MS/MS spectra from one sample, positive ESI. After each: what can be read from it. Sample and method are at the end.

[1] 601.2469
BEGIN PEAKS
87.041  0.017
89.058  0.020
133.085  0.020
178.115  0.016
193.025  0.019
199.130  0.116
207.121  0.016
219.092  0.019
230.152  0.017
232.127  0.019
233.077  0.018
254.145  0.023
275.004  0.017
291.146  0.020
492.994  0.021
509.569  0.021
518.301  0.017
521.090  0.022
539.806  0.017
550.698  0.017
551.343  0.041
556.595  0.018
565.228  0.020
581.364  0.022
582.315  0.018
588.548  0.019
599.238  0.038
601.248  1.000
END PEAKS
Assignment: Ion formula probably C26H42NaO14+. Another ion of the same compound would help confirm this. RT = 244 s

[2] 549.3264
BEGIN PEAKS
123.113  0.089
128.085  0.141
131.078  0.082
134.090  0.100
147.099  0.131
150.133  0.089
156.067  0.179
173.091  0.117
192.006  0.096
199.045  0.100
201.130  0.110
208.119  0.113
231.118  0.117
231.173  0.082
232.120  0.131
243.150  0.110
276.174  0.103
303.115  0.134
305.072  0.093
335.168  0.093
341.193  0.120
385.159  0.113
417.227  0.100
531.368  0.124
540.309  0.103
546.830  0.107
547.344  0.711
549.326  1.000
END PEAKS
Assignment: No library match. Formula: undetermined. RT = 278 s

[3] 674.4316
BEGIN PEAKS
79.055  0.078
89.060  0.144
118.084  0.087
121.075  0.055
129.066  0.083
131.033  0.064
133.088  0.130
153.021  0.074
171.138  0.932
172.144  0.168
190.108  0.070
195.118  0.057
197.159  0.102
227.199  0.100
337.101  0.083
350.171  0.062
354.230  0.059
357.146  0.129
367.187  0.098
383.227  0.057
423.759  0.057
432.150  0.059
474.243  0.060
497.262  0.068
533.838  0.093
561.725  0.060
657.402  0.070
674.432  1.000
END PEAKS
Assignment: Ion formula probably C31H64NO14+. RT = 323 s.
Fragment ions: 79.055 C6H7+; 89.060 C4H9O2+; 131.033 C5H7O4+; 133.088 C9H11N+•; 171.138 C10H19O2+; 190.108 C8H16NO4+; 227.199 C14H27O2+; 383.227 C17H35O9+; 657.402 C31H61O14+ (NH3 lost); 674.432 C31H64NO14+ precursor

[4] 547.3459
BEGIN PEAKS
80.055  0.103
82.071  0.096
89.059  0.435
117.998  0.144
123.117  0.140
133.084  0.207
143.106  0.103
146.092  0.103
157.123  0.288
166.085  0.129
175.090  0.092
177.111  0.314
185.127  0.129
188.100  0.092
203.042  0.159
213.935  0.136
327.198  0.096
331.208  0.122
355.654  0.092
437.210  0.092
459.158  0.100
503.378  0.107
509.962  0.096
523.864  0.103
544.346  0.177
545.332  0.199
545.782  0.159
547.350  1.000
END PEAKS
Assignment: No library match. Formula: undetermined. Small ions: 157.123 C9H17O2+, 123.117 C9H15+, 89.059 C4H9O2+. Often a marker: 89.059 (polyethylene glycol unit); isomers are possible. RT = 277 s

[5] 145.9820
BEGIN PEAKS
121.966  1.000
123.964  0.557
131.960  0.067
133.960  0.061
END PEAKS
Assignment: Likely inorganic or metal-containing ion. RT = 628 s

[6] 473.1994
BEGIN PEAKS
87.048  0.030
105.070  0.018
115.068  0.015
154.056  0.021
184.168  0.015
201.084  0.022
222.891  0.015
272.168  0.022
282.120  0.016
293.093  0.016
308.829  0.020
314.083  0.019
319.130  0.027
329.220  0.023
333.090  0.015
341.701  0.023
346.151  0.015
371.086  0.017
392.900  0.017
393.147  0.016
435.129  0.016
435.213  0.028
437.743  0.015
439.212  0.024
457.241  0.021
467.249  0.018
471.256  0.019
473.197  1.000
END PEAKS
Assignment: Ion formula probably C20H34NaO11+. Another ion of the same compound would help confirm this. RT = 210 s

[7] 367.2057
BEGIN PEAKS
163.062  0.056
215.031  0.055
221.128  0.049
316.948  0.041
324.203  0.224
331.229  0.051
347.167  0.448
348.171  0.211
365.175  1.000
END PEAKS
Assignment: Ion formula probably C18H28N3O5+. The selected precursor is its M+1 isotope peak. RT = 133 s

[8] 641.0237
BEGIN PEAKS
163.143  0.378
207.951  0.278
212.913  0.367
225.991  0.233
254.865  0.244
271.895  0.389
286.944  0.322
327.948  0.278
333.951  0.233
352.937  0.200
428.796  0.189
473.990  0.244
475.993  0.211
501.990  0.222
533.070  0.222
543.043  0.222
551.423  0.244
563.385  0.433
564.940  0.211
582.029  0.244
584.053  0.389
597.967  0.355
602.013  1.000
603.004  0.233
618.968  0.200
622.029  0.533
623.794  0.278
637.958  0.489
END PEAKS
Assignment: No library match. Formula: undetermined. Losses from the precursor: H3PO4 to 543.043. Small ions: 163.143 C7H19N2O2+. RT = 84 s

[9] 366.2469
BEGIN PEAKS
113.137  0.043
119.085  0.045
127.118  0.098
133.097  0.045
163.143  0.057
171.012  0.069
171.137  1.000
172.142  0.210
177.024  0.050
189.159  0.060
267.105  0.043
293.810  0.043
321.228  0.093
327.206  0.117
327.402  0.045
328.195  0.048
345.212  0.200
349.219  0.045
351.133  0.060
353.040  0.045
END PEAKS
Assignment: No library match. Candidate ion formulas, none certain: C17H36NO7+ (33% of fragment height). RT = 326 s

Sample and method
Source: Homo sapiens
Mass spectrometer: maXis
Study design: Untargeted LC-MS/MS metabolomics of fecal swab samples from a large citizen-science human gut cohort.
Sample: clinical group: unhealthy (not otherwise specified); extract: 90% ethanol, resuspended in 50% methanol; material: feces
Title: AmericanGut3K dataset
MassIVE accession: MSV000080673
